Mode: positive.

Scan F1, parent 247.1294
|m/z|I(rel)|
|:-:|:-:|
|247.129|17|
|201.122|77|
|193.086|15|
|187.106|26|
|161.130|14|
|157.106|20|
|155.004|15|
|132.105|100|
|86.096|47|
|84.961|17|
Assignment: Ion formula probably C10H19N2O5+. Much of the strong signal is not assigned to this ion. RT 1.5 min.

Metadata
Source: Homo sapiens
Mass spectrometer: maXis
Extract: 90% ethanol
Clinical group: rotavirus vaccine responder
Material: stool
Cesarean delivery: No
Treatment: antibiotic use: <1 week
Project: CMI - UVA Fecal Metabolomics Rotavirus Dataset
